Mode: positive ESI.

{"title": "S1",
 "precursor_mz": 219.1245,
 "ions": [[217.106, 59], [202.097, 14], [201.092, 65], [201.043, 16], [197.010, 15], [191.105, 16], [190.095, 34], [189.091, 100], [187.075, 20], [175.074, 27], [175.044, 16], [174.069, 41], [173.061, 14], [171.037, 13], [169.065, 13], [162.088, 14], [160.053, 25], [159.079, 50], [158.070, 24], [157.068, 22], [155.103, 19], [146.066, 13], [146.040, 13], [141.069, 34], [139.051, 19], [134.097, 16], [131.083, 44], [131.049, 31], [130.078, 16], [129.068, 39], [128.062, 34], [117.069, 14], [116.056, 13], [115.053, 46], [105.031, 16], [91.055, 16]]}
Ion formula probably C10H19O5+. A better scan would help confirm this. Observed at 2.7 min.

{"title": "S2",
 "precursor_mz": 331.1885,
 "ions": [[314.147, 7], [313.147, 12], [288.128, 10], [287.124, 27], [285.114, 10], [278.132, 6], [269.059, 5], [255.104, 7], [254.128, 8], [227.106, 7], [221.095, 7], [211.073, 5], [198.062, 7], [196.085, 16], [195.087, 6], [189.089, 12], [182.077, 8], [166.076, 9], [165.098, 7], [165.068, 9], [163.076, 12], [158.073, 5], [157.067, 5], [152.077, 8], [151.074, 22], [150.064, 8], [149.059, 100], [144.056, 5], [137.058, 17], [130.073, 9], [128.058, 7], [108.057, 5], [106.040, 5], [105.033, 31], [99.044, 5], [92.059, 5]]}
Ion formula probably C20H27O4+. A better scan would help confirm this. (p = 0.73). Observed at 2.8 min.
Assigned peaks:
- 99.044 = C5H7O2+
- 105.033 = C7H5O+
- 137.058 = C8H9O2+
- 149.059 = C9H9O2+
- 151.074 = C9H11O2+
- 163.076 = C10H11O2+
- 165.068 = C13H9+
- 189.089 = C12H13O2+
- 227.106 = C15H15O2+
- 287.124 = C17H19O4+ (C3H8 lost)

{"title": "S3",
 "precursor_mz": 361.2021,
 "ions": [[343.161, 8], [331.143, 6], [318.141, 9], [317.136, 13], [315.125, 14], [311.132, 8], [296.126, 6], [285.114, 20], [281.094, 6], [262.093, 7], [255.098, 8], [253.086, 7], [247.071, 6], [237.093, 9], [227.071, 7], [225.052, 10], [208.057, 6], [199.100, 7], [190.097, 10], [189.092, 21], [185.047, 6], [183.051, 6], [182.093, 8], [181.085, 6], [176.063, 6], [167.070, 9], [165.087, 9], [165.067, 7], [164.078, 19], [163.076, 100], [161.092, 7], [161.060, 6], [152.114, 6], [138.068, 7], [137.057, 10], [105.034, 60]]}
Ion formula probably C21H29O5+. A better scan would help confirm this. (p = 0.75). Observed at 2.9 min.
Assigned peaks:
- 105.034 = C7H5O+
- 161.060 = C10H9O2+
- 163.076 = C10H11O2+
- 165.067 = C13H9+
- 167.070 = C9H11O3+
- 181.085 = C10H13O3+
- 189.092 = C12H13O2+
- 317.136 = C18H21O5+ (C3H8 lost)

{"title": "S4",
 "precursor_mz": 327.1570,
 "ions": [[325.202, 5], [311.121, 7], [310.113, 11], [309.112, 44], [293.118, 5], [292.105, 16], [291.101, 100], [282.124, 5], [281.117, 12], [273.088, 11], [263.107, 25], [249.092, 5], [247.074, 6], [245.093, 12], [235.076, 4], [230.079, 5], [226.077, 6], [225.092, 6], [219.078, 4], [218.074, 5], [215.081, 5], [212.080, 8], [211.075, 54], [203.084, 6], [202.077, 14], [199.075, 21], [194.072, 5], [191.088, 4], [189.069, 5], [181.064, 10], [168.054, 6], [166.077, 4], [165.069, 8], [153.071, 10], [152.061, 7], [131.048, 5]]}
Ion formula probably C20H23O4+. A better scan would help confirm this. Some main peaks are unassigned, so the spectrum may be mixed. Observed at 3.0 min.

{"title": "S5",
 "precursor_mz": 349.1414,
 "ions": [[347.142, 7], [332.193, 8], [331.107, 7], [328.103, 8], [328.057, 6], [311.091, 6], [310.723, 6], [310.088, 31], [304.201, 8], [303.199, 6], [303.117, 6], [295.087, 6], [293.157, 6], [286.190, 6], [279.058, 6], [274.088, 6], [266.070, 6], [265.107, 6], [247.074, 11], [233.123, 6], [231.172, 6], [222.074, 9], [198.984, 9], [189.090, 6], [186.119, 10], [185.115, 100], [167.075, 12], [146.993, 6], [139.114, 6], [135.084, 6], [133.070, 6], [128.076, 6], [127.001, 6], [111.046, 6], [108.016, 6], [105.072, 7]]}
Ion formula probably C20H22NaO4+. This ion alone may not settle the call. Observed at 3.0 min.

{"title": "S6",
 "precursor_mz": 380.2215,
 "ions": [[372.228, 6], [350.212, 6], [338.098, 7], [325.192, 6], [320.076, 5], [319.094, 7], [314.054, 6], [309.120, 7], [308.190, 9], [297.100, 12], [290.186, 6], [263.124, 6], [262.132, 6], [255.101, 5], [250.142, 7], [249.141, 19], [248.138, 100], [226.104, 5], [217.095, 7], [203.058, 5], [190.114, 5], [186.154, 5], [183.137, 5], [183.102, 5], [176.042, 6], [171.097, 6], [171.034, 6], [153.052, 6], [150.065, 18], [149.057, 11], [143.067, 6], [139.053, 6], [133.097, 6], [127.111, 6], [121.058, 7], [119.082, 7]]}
Ion formula probably C19H30N3O5+. A better scan would help confirm this. (p = 0.76). Observed at 3.0 min.
Assigned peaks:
- 119.082 = C4H11N2O2+
- 121.058 = C3H9N2O3+
- 127.111 = C8H15O+
- 133.097 = C5H13N2O2+
- 139.053 = C11H7+
- 149.057 = C4H9N2O4+
- 150.065 = C7H8N3O+
- 183.102 = C10H15O3+
- 183.137 = C11H19O2+
- 217.095 = C12H13N2O2+
- 226.104 = C11H16NO4+
- 248.138 = C13H18N3O2+
- 255.101 = C16H15O3+
- 262.132 = C17H16N3+
- 263.124 = C15H19O4+
- 290.186 = C16H24N3O2+ (C3H6O3 lost)

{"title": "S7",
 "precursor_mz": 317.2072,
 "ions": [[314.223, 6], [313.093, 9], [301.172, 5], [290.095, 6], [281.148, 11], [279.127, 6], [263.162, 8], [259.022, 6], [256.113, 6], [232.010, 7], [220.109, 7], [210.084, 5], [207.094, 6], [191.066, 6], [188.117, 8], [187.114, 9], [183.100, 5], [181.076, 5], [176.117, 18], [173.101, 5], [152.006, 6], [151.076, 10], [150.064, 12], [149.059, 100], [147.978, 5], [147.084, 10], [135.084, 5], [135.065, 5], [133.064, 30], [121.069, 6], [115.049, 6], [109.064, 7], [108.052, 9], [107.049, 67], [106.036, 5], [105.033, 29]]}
Ion formula probably C20H29O3+. A better scan would help confirm this. (p = 0.61). Observed at 3.1 min.
Assigned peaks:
- 105.033 = C7H5O+
- 107.049 = C7H7O+
- 109.064 = C7H9O+
- 133.064 = C9H9O+
- 149.059 = C9H9O2+
- 151.076 = C9H11O2+
- 183.100 = C10H15O3+
- 263.162 = C16H23O3+ (C4H6 lost)
Chance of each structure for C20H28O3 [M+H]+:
- CC(C)c1cc(C=O)c(C2(C)CCCC(C)(C)C2C=O)cc1O, p=0.20
- none of these, p=0.80

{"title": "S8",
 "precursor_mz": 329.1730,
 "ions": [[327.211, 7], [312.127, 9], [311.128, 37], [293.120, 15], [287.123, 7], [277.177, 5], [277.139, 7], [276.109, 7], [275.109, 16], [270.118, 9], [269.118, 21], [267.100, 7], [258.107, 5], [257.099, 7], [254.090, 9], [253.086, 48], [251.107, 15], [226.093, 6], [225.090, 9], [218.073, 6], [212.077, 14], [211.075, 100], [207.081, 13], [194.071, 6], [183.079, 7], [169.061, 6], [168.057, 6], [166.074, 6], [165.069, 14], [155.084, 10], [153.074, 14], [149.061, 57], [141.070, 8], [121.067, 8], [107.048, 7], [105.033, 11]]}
Ion formula probably C20H25O4+. (p = 0.58). Observed at 3.1 min.
Assigned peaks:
- 105.033 = C7H5O+
- 107.048 = C7H7O+
- 141.070 = C11H9+
- 149.061 = C9H9O2+
- 155.084 = C12H11+
- 165.069 = C13H9+
- 183.079 = C13H11O+
- 211.075 = C14H11O2+
- 225.090 = C15H13O2+
- 251.107 = C17H15O2+ (C3H10O2 lost)
- 267.100 = C17H15O3+ (C3H10O lost)
- 269.118 = C17H17O3+ (C3H8O lost)
- 277.139 = C16H21O4+ (C4H4 lost)
Chance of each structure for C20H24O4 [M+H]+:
- 2,3-diethoxy-2,3-diphenyl-1,4-dioxane, CCOC1(c2ccccc2)OCCOC1(OCC)c1ccccc1, p=0.30
- none of these, p=0.70

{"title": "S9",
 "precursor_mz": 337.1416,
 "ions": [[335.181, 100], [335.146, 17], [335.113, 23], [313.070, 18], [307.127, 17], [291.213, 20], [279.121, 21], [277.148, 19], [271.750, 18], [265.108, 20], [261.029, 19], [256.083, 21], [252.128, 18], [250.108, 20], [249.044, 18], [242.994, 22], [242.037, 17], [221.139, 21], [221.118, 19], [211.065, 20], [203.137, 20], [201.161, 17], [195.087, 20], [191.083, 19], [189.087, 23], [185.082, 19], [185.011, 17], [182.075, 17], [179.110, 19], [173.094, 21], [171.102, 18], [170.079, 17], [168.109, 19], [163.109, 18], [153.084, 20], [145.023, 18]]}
Ion formula probably C19H22NaO4+. This ion alone may not settle the call. Observed at 3.3 min.

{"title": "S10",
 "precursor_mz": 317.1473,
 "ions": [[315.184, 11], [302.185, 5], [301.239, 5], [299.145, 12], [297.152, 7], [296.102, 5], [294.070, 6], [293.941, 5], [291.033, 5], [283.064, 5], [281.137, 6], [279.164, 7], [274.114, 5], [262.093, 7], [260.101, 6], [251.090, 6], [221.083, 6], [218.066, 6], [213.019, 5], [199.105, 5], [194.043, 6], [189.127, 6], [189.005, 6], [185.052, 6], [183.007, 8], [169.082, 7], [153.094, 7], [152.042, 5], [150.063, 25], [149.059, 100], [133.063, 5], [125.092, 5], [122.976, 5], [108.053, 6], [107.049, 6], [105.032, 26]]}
Ion formula probably C17H21N2O4+. A better scan would help confirm this. (p = 0.72). Observed at 3.6 min.
Assigned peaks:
- 105.032 = C7H5O+
- 107.049 = C7H7O+
- 133.063 = C9H9O+
- 149.059 = C9H9O2+
- 189.127 = C13H17O+
- 194.043 = C9H8NO4+
- 199.105 = C9H15N2O3+

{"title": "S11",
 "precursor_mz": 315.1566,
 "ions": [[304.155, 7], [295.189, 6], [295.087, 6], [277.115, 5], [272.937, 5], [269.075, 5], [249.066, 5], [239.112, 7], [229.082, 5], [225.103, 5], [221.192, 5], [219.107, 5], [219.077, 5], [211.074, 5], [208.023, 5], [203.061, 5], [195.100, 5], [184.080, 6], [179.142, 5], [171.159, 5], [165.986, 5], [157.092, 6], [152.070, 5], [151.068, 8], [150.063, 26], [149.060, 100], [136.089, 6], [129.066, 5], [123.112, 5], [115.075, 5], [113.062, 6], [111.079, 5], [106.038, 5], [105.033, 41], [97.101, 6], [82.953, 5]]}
[M+H]+ of C19H22O4; probably Platyphyllonol, O=C(CCc1ccc(O)cc1)CC(O)CCc1ccc(O)cc1 or a near isomer. A better scan would help confirm this. (p = 0.76). Observed at 3.7 min.
Assigned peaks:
- 97.101 = C7H13+
- 105.033 = C7H5O+
- 111.079 = C7H11O+
- 115.075 = C6H11O2+
- 149.060 = C9H9O2+
- 179.142 = C12H19O+
- 195.100 = C11H15O3+
- 211.074 = C14H11O2+
- 219.077 = C16H11O+ (C3H12O3 lost)
- 229.082 = C14H13O3+ (C5H10O lost)
Chance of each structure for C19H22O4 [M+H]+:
- Platyphyllonol, O=C(CCc1ccc(O)cc1)CC(O)CCc1ccc(O)cc1, p=0.30
- none of these, p=0.70

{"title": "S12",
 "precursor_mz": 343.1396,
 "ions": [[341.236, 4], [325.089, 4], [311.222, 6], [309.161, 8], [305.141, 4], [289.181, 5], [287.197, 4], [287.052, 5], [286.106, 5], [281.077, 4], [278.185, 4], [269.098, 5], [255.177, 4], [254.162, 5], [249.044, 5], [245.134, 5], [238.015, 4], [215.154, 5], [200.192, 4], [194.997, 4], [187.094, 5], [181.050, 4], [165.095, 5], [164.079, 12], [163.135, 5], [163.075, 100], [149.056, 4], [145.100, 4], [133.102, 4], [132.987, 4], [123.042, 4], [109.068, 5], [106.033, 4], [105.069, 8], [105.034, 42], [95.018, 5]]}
Ion formula probably C16H23O8+. (p = 0.63). Observed at 3.7 min.
Assigned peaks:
- 105.034 = C7H5O+
- 105.069 = C8H9+
- 123.042 = C7H7O2+
- 133.102 = C10H13+
- 145.100 = C11H13+
- 163.075 = C10H11O2+
- 181.050 = C9H9O4+
- 187.094 = C9H15O4+
- 245.134 = C12H21O5+ (C4H2O3 lost)
- 269.098 = C13H17O6+ (C3H6O2 lost)

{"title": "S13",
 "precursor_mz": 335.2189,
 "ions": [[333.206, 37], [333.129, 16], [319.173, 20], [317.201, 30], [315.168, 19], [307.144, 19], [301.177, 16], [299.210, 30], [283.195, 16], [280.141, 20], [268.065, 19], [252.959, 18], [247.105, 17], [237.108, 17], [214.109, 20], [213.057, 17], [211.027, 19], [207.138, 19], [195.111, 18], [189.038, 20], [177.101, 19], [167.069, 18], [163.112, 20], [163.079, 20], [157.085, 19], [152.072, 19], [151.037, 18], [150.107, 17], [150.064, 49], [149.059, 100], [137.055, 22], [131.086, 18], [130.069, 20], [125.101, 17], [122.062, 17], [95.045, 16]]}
Ion formula probably C20H31O4+. A better scan would help confirm this. Observed at 3.7 min.

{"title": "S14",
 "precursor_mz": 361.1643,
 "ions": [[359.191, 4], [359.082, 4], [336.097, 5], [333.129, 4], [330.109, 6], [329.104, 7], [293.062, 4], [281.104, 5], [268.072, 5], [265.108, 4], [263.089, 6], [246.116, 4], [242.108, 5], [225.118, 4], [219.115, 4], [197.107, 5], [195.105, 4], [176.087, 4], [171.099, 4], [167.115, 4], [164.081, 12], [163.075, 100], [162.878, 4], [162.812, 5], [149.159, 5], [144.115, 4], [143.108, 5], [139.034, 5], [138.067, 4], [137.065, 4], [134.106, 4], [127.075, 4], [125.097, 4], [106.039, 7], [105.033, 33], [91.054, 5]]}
Ion formula probably C20H25O6+. (p = 0.82). Observed at 3.7 min.
Assigned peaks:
- 91.054 = C7H7+
- 105.033 = C7H5O+
- 125.097 = C8H13O+
- 163.075 = C10H11O2+
- 171.099 = C9H15O3+
- 219.115 = C17H15+
- 263.089 = C14H15O5+ (C6H10O lost)
- 265.108 = C14H17O5+ (C6H8O lost)
- 333.129 = C18H21O6+ (C2H4 lost)

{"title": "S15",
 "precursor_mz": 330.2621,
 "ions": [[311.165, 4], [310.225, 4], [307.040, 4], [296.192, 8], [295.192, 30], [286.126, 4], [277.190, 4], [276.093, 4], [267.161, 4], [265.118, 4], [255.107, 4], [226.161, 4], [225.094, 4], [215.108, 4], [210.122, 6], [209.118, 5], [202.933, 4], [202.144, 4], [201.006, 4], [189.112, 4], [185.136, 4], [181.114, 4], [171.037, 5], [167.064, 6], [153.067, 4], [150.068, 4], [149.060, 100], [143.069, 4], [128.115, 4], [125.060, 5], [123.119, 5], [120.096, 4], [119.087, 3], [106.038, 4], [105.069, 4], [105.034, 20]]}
Ion formula probably C18H36NO4+. A better scan would help confirm this. (p = 0.75). Observed at 3.8 min.
Assigned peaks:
- 105.034 = C7H5O+
- 125.060 = C7H9O2+
- 143.069 = C7H11O3+
- 149.060 = C9H9O2+

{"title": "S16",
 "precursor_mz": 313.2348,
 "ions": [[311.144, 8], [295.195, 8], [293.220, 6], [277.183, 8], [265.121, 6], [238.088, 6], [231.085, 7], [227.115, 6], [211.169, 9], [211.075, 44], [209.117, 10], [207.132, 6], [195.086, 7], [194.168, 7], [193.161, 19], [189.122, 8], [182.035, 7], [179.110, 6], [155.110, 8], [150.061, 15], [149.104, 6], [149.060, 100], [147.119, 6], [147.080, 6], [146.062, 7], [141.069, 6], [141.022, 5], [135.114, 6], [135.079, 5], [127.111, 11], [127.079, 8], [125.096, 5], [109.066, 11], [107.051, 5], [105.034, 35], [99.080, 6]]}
Ion formula probably C18H33O4+. A better scan would help confirm this. (p = 0.78). Observed at 3.8 min.
Assigned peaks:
- 99.080 = C6H11O+
- 105.034 = C7H5O+
- 125.096 = C8H13O+
- 127.111 = C8H15O+
- 135.079 = C9H11O+
- 141.069 = C11H9+
- 147.080 = C10H11O+
- 149.060 = C9H9O2+
- 211.169 = C13H23O2+

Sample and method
Organism: Homo sapiens
Instrument: maXis
Preparation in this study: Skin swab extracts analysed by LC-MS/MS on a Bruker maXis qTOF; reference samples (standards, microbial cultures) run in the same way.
Material: skin swab
Study: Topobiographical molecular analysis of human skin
